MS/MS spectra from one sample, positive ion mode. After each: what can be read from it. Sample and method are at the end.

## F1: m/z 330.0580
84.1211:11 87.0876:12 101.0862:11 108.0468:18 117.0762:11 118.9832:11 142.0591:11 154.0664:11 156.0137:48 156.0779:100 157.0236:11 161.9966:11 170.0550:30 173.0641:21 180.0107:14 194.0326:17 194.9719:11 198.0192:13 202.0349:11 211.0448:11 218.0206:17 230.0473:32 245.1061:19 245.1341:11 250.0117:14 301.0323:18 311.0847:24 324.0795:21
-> Fragments with one fitting formula: 170.0550 C6H8N3O3+. Ranked ion formulas (unconfirmed): C12H16N3O4S2+ 0.26. RT = 248 s

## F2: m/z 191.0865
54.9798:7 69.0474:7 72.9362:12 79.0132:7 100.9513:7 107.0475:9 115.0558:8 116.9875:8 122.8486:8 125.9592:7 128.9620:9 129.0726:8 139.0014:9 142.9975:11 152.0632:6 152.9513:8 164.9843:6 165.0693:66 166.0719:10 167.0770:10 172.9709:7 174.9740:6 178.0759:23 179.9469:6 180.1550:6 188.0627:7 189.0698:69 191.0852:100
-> Composition C15H11+; not identified further. Possibly formed in the source. RT = 283 s

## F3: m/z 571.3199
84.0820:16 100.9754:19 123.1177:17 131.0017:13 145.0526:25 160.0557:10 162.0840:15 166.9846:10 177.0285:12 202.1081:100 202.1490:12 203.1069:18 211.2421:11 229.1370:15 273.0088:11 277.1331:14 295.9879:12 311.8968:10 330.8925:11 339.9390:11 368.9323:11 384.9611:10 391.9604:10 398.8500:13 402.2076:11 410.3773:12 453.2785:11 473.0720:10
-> Fragments with one fitting formula: 123.1177 C9H15+, 84.0820 C5H10N+. RT = 299 s

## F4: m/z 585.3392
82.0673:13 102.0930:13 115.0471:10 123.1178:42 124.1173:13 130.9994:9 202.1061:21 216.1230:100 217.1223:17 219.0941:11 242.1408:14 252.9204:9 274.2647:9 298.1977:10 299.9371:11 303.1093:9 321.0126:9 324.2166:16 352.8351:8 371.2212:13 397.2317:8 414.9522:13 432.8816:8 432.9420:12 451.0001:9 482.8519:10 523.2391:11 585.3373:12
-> Fragments with one fitting formula: 123.1178 C9H15+, 102.0930 C5H12NO+. RT = 320 s

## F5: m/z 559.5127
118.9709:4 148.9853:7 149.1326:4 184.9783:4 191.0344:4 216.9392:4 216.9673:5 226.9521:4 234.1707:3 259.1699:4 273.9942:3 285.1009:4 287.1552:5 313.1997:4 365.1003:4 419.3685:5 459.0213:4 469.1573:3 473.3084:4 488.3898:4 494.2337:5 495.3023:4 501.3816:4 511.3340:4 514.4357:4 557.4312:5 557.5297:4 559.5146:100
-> Ion formula probably C34H68N2NaO2+. This ion alone may not settle the call. RT = 765 s

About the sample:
MS platform: maXis
Method: RPLC positive mode, maXis impact HD
Run type: blank
Title: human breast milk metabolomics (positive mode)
